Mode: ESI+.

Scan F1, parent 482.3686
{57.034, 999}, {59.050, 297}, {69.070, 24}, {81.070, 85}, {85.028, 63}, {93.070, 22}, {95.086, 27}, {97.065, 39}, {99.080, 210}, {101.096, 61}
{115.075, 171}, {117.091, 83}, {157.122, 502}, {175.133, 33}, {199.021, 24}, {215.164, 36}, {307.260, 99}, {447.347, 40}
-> C24H52NO8+; most likely C24H48O8 as [M+NH4]+. No structure assigned. Observed at 5.5 min.
Chance of each structure for C24H48O8 [M+NH4]+: 0.10 C=CCOCC(C)OCC(C)OCC(C)OCC(C)OCC(C)OCC(C)OCC(C)O (in silico) | 0.08 1,5,9,13,17,21,25,29-octaoxacyclodotriacontane, C1COCCCOCCCOCCCOCCCOCCCOCCCOCCCOC1 | 0.82 not listed
Annotated peaks: 157.122 C9H17O2+ | 117.091 C6H13O2+ | 115.075 C6H11O2+ | 101.096 C6H13O+ | 99.080 C6H11O+ | 85.028 C4H5O2+ | 81.070 C6H9+ | 59.050 C3H7O+ | 57.034 C3H5O+

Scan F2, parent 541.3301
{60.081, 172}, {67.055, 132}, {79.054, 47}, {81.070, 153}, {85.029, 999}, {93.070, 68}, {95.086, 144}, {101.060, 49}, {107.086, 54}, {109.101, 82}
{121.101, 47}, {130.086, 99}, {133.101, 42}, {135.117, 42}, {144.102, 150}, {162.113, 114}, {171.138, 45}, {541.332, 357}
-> Ranked ion formulas (unconfirmed): C28H49N2O6S+ 0.62. Assuming C28H49N2O6S+: assigned ions: 171.138 C10H19O2+, 162.113 C7H16NO3+, 144.102 C7H14NO2+, 135.117 C10H15+, 130.086 C6H12NO2+, 121.101 C9H13+, 109.101 C8H13+, 107.086 C8H11+, 101.060 C5H9O2+, 95.086 C7H11+, 93.070 C7H9+, 85.029 C4H5O2+, 81.070 C6H9+, 79.054 C6H7+, 67.055 C5H7+, 60.081 C3H10N+. Observed at 5.3 min.

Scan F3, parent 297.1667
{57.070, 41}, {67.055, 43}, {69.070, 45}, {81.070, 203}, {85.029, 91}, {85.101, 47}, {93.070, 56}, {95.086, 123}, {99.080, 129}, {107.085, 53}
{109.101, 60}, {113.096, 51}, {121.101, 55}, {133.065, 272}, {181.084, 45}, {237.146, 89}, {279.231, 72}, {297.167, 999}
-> Best ion formula, uncertain: C14H26NaO5+. Another ion of the same compound would help confirm this. Observed at 5.4 min.
Annotated peaks: 297.167 C14H26NaO5+ (precursor) | 237.146 C12H22NaO3+ (loss of C2H4O2) | 181.084 C8H14NaO3+ | 133.065 C9H9O+ | 121.101 C9H13+ | 113.096 C7H13O+ | 109.101 C8H13+ | 107.085 C8H11+ | 99.080 C6H11O+ | 95.086 C7H11+ | 93.070 C7H9+ | 85.101 C6H13+ | 85.029 C4H5O2+ | 81.070 C6H9+ | 69.070 C5H9+ | 67.055 C5H7+ | 57.070 C4H9+

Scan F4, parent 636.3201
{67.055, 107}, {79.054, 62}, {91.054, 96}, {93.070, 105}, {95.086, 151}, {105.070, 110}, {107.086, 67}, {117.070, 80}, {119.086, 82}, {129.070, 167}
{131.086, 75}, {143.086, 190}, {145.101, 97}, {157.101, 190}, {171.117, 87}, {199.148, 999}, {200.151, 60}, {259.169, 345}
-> Low-mass fragments fit 171.117 C13H15+, 157.101 C12H13+, 145.101 C11H13+, 143.086 C11H11+, 131.086 C10H11+, 129.070 C10H9+, 119.086 C9H11+, 117.070 C9H9+, 107.086 C8H11+, 105.070 C8H9+, 95.086 C7H11+, 93.070 C7H9+, 91.054 C7H7+, 79.054 C6H7+, 67.055 C5H7+. Ranked ion formulas (unconfirmed): C33H50NO9S+ 0.10. Observed at 5.5 min.

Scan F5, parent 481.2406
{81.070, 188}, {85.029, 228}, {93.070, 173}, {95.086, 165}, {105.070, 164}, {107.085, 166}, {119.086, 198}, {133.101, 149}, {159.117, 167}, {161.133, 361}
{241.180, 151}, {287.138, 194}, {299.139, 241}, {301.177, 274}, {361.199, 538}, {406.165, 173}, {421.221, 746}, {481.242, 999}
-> Best ion formula, uncertain: C23H38NaO9+. Observed at 5.4 min.
Annotated peaks: 481.242 C23H38NaO9+ (precursor) | 361.199 C19H30NaO5+ | 301.177 C17H26NaO3+ | 241.180 C14H25O3+ | 161.133 C12H17+ | 159.117 C12H15+ | 119.086 C9H11+ | 107.085 C8H11+ | 105.070 C8H9+ | 95.086 C7H11+ | 93.070 C7H9+ | 85.029 C4H5O2+ | 81.070 C6H9+

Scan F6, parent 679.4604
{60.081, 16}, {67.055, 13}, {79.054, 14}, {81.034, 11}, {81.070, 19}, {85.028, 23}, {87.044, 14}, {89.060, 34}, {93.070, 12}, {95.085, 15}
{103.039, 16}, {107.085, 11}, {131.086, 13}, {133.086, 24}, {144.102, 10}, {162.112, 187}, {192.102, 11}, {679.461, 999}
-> Best ion formula, uncertain: C33H68NaO12+. Another ion of the same compound would help confirm this. Observed at 5.5 min.

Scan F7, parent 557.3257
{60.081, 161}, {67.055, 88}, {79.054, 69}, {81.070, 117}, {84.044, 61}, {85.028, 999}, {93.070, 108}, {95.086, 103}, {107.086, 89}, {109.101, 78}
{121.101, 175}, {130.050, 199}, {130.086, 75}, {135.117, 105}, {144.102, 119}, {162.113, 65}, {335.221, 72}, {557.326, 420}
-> Low-mass fragments fit 162.113 C7H16NO3+, 144.102 C7H14NO2+, 135.117 C10H15+, 130.086 C6H12NO2+, 130.050 C5H8NO3+, 121.101 C9H13+, 109.101 C8H13+, 107.086 C8H11+, 95.086 C7H11+, 93.070 C7H9+, 85.028 C4H5O2+, 84.044 C4H6NO+, 81.070 C6H9+, 79.054 C6H7+, 67.055 C5H7+, 60.081 C3H10N+. Commonly read as 85.028 (the acylcarnitine marker), though other structures fit. Ranked ion formulas (unconfirmed): C28H49N2O7S+ 0.16. Observed at 5.5 min.

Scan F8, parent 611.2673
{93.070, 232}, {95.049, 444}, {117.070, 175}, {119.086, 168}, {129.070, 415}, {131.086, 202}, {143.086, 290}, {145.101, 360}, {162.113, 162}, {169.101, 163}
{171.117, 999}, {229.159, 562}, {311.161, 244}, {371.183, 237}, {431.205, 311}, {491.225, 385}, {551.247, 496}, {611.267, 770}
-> Best ion formula, uncertain: C28H44NaO13+. Observed at 5.3 min.
Annotated peaks: 611.267 C28H44NaO13+ (precursor) | 551.247 C26H40NaO11+ (loss of C2H4O2) | 491.225 C24H36NaO9+ | 431.205 C22H32NaO7+ | 371.183 C20H28NaO5+ | 311.161 C18H24NaO3+ | 229.159 C16H21O+ | 171.117 C13H15+ | 169.101 C13H13+ | 145.101 C11H13+ | 143.086 C11H11+ | 131.086 C10H11+ | 129.070 C10H9+ | 119.086 C9H11+ | 117.070 C9H9+ | 95.049 C6H7O+ | 93.070 C7H9+

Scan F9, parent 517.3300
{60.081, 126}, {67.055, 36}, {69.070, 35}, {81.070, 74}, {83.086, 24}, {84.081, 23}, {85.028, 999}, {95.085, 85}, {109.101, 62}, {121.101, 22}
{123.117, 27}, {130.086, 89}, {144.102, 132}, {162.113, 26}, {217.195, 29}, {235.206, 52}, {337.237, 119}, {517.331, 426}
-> Ranked ion formulas (unconfirmed): C26H49N2O6S+ 0.74. Assuming C26H49N2O6S+: fragment formulas: 337.237 C20H33O4+, 235.206 C16H27O+, 144.102 C7H14NO2+, 130.086 C6H12NO2+, 109.101 C8H13+, 95.085 C7H11+, 85.028 C4H5O2+, 81.070 C6H9+, 60.081 C3H10N+. Observed at 5.3 min.

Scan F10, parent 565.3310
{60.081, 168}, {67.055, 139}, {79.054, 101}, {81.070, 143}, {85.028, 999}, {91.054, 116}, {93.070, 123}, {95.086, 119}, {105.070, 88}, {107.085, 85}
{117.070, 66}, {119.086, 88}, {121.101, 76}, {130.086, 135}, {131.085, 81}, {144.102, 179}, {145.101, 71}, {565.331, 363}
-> Low-mass fragments fit 145.101 C11H13+, 144.102 C7H14NO2+, 131.085 C10H11+, 130.086 C6H12NO2+, 121.101 C9H13+, 119.086 C9H11+, 117.070 C9H9+, 107.085 C8H11+, 105.070 C8H9+, 95.086 C7H11+, 93.070 C7H9+, 91.054 C7H7+, 85.028 C4H5O2+, 81.070 C6H9+, 79.054 C6H7+, 67.055 C5H7+, 60.081 C3H10N+. Commonly read as 85.028 (the acylcarnitine marker), though other structures fit. Observed at 5.4 min.

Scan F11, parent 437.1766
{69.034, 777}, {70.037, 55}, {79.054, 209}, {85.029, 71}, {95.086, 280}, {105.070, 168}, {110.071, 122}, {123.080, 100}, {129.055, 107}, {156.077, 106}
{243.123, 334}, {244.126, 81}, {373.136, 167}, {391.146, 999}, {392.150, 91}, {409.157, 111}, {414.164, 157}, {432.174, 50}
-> Low-mass fragments fit 156.077 C6H10N3O2+, 129.055 C6H9O3+, 123.080 C8H11O+, 110.071 C5H8N3+, 105.070 C8H9+, 95.086 C7H11+, 85.029 C4H5O2+, 79.054 C6H7+, 69.034 C4H5O+. Observed at 5.3 min.

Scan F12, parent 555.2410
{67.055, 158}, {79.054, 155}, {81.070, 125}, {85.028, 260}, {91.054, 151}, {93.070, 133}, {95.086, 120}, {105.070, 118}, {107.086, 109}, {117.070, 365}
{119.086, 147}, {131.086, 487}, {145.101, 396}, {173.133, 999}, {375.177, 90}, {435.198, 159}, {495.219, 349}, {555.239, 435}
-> C25H40NaO12+; most likely C25H40O12 as [M+Na]+. No structure assigned. Another ion of the same compound would help confirm this. Observed at 5.4 min.
Annotated peaks: 555.239 C25H40NaO12+ (precursor) | 495.219 C23H36NaO10+ (loss of C2H4O2) | 435.198 C21H32NaO8+ | 375.177 C19H28NaO6+ | 173.133 C13H17+ | 145.101 C11H13+ | 131.086 C10H11+ | 119.086 C9H11+ | 117.070 C9H9+ | 107.086 C8H11+ | 105.070 C8H9+ | 95.086 C7H11+ | 93.070 C7H9+ | 91.054 C7H7+ | 85.028 C4H5O2+ | 81.070 C6H9+ | 79.054 C6H7+ | 67.055 C5H7+

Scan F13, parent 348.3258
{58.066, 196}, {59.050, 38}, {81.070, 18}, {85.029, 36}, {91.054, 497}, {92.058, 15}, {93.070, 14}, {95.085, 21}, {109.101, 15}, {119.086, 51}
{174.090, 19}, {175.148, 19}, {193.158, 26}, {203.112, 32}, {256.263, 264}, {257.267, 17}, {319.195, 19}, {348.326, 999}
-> C23H42NO+; most likely C23H42NO as [M]+. No structure assigned. Class: Benzene and substituted derivatives. Observed at 5.5 min.
Chance of each structure for C23H42NO [M]+: 0.08 CCCCCCCCCCCCC(O)C[N+](C)(C)Cc1ccccc1 (in silico) | 0.03 CC(O)CCCCCCCCCCCC[N+](C)(C)Cc1ccccc1 (in silico) | 0.89 not listed
Annotated peaks: 348.326 C23H42NO+ (precursor) | 256.263 C16H34NO+ (loss of C7H8) | 193.158 C13H21O+ | 119.086 C9H11+ | 95.085 C7H11+ | 91.054 C7H7+ | 59.050 C3H7O+ | 58.066 C3H8N+

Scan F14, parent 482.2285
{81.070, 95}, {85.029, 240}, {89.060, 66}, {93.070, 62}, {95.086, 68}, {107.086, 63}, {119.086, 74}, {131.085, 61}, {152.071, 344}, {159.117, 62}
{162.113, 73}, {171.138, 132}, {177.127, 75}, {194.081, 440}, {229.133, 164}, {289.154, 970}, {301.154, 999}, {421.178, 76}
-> C26H32N3O6+; most likely C26H31N3O6 as [M+H]+. No structure assigned. This scan alone may not settle the call. Observed at 5.4 min.
Annotated peaks: 301.154 C17H21N2O3+ | 289.154 C16H21N2O3+ | 229.133 C14H17N2O+ | 194.081 C10H12NO3+ | 177.127 C12H17O+ | 171.138 C10H19O2+ | 162.113 C7H16NO3+ | 159.117 C12H15+ | 152.071 C8H10NO2+ | 131.085 C10H11+ | 119.086 C9H11+ | 107.086 C8H11+ | 95.086 C7H11+ | 93.070 C7H9+ | 85.029 C4H5O2+ | 81.070 C6H9+

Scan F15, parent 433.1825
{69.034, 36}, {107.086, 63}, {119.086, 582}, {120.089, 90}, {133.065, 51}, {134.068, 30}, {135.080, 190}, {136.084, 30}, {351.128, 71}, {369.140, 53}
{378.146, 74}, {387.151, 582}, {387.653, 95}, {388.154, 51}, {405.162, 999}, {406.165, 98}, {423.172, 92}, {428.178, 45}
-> Low-mass fragments fit 135.080 C9H11O+, 119.086 C9H11+, 107.086 C8H11+. Observed at 5.5 min.

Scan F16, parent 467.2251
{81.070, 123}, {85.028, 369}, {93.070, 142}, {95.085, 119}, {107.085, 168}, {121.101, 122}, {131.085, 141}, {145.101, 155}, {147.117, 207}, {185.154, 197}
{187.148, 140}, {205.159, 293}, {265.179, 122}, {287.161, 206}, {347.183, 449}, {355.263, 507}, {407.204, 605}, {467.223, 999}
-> C22H36NaO9+; most likely C22H36O9 as [M+Na]+. No structure assigned. Observed at 5.5 min.
Annotated peaks: 467.223 C22H36NaO9+ (precursor) | 407.204 C20H32NaO7+ (loss of C2H4O2) | 347.183 C18H28NaO5+ | 287.161 C16H24NaO3+ | 265.179 C16H25O3+ | 205.159 C14H21O+ | 187.148 C14H19+ | 185.154 C11H21O2+ | 147.117 C11H15+ | 145.101 C11H13+ | 131.085 C10H11+ | 121.101 C9H13+ | 107.085 C8H11+ | 95.085 C7H11+ | 93.070 C7H9+ | 85.028 C4H5O2+ | 81.070 C6H9+

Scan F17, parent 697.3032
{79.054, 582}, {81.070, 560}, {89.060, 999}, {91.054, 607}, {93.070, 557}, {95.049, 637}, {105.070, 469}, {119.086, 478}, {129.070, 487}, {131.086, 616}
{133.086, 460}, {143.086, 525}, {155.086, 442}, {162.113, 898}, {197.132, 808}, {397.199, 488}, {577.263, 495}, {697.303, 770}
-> Low-mass fragments fit 162.113 C7H16NO3+, 155.086 C12H11+, 143.086 C11H11+, 131.086 C10H11+, 129.070 C10H9+, 119.086 C9H11+, 105.070 C8H9+, 95.049 C6H7O+, 93.070 C7H9+, 91.054 C7H7+, 89.060 C4H9O2+, 81.070 C6H9+, 79.054 C6H7+. Commonly read as 91.054 (benzyl or tropylium), 89.060 (polyethylene glycol unit), though other structures fit. Observed at 5.4 min.

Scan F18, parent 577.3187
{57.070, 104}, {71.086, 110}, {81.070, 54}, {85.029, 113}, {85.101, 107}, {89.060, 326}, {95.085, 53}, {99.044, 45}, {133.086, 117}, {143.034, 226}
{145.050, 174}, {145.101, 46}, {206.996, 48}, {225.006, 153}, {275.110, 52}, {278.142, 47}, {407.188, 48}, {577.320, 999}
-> Best ion formula, uncertain: C26H50NaO12+. Observed at 5.3 min.
Chance of each structure for C26H50O12 [M+Na]+: 0.33 CCCCCCCC(=O)OCCOCCOCCOCCOCCOCCOCCOCCOCC(=O)O | 0.19 CCCCC(CC)C(=O)OCCOCCOCCOCCOCCOCCOCCOCCOCC(=O)O | 0.48 not listed
Annotated peaks: 577.320 C26H50NaO12+ (precursor) | 407.188 C16H32NaO10+ | 275.110 C10H20NaO7+ | 145.101 C11H13+ | 145.050 C6H9O4+ | 143.034 C6H7O4+ | 99.044 C5H7O2+ | 95.085 C7H11+ | 89.060 C4H9O2+ | 85.101 C6H13+ | 85.029 C4H5O2+ | 81.070 C6H9+ | 71.086 C5H11+ | 57.070 C4H9+

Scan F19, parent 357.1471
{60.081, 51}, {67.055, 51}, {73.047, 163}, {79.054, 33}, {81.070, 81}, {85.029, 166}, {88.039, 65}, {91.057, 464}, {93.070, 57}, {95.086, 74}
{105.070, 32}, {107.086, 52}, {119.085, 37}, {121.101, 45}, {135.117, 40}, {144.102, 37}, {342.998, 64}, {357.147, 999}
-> Low-mass fragments fit 144.102 C7H14NO2+, 135.117 C10H15+, 121.101 C9H13+, 119.085 C9H11+, 107.086 C8H11+, 105.070 C8H9+, 95.086 C7H11+, 93.070 C7H9+, 88.039 C3H6NO2+, 85.029 C4H5O2+, 81.070 C6H9+, 79.054 C6H7+, 67.055 C5H7+, 60.081 C3H10N+. Commonly read as 85.029 (the acylcarnitine marker), though other structures fit. Observed at 5.4 min.

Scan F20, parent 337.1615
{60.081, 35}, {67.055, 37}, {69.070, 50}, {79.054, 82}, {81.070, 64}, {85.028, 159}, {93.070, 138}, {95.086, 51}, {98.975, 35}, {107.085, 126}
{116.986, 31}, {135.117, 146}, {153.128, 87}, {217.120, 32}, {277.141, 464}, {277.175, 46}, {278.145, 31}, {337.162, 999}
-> C16H26NaO6+; most likely C16H26O6 as [M+Na]+. No structure assigned. Observed at 5.4 min.
Chance of each structure for C16H26O6 [M+Na]+: 0.23 CC(=O)OCC(C)C1CC(OC(C)=O)C(C)C1COC(C)=O | 0.11 CC(=O)OCC1(C)CCCC(OC(C)=O)C1(C)COC(C)=O | 0.08 CC(=O)OC1CC(C)(C(C)C)CC(OC(C)=O)C1OC(C)=O | 0.08 CC(=O)OCC(OC(C)=O)C(C)(C)C(C=C(C)C)OC(C)=O | 0.50 not listed
Annotated peaks: 337.162 C16H26NaO6+ (precursor) | 277.141 C14H22NaO4+ (loss of C2H4O2) | 217.120 C12H18NaO2+ | 153.128 C10H17O+ | 135.117 C10H15+ | 107.085 C8H11+ | 95.086 C7H11+ | 93.070 C7H9+ | 85.028 C4H5O2+ | 81.070 C6H9+ | 79.054 C6H7+ | 69.070 C5H9+ | 67.055 C5H7+

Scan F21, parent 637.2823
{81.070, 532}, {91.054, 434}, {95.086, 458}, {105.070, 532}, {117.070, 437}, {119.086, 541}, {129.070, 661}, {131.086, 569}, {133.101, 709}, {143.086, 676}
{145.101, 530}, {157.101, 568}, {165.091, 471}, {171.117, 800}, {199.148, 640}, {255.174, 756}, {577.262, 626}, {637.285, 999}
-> Best ion formula, uncertain: C30H46NaO13+. Observed at 5.5 min.
Annotated peaks: 637.285 C30H46NaO13+ (precursor) | 577.262 C28H42NaO11+ (loss of C2H4O2) | 255.174 C18H23O+ | 199.148 C15H19+ | 171.117 C13H15+ | 165.091 C10H13O2+ | 157.101 C12H13+ | 145.101 C11H13+ | 143.086 C11H11+ | 131.086 C10H11+ | 129.070 C10H9+ | 119.086 C9H11+ | 117.070 C9H9+ | 105.070 C8H9+ | 95.086 C7H11+ | 91.054 C7H7+ | 81.070 C6H9+

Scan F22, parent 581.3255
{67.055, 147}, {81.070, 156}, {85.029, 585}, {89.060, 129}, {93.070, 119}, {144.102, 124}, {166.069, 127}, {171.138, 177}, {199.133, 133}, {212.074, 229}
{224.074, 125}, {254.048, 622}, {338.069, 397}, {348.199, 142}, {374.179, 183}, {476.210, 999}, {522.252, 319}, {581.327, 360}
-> Precursor loses C3H9N to 522.252. Low-mass fragments fit 171.138 C10H19O2+, 144.102 C7H14NO2+, 93.070 C7H9+, 89.060 C4H9O2+, 85.029 C4H5O2+, 81.070 C6H9+, 67.055 C5H7+. Observed at 5.4 min.

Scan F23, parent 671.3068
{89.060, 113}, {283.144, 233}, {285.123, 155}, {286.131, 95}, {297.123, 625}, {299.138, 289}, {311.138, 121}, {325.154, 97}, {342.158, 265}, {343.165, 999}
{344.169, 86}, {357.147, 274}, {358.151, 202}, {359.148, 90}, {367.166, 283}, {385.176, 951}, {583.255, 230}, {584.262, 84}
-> Best ion formula, uncertain: C37H43N4O8+. Observed at 5.4 min.
Annotated peaks: 583.255 C33H35N4O6+ (loss of C4H8O2) | 385.176 C21H25N2O5+ | 367.166 C21H23N2O4+ | 358.151 C16H24NO8+ | 357.147 C24H21O3+ | 343.165 C19H23N2O4+ | 342.158 C19H22N2O4+• | 325.154 C19H21N2O3+ | 311.138 C18H19N2O3+ | 299.138 C17H19N2O3+ | 297.123 C17H17N2O3+ | 285.123 C16H17N2O3+ | 283.144 C17H19N2O2+

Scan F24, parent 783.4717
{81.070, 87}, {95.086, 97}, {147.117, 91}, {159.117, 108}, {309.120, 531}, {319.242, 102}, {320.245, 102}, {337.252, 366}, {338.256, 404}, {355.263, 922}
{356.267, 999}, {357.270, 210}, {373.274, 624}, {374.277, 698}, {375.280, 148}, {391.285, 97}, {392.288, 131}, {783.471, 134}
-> Best ion formula, uncertain: C36H72NaO16+. Another ion of the same compound would help confirm this. Observed at 5.3 min.

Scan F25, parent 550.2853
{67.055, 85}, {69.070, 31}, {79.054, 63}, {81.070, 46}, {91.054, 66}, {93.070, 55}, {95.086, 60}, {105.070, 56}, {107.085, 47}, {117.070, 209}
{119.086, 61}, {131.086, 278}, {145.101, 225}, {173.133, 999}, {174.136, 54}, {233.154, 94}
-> C25H44NO12+; most likely C25H40O12 as [M+NH4]+. No structure assigned. Observed at 5.4 min.
Annotated peaks: 233.154 C15H21O2+ | 173.133 C13H17+ | 145.101 C11H13+ | 131.086 C10H11+ | 119.086 C9H11+ | 117.070 C9H9+ | 107.085 C8H11+ | 105.070 C8H9+ | 95.086 C7H11+ | 93.070 C7H9+ | 91.054 C7H7+ | 81.070 C6H9+ | 79.054 C6H7+ | 67.055 C5H7+

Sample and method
Source: Homo sapiens
Acquired on: Q Exactive
Study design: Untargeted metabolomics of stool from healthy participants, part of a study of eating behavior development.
Material: stool
Extract: ethanol-water (9:1)
Clinical group: healthy
Method: C18 RP-UHPLC, Q Exactive, positive mode
Dataset: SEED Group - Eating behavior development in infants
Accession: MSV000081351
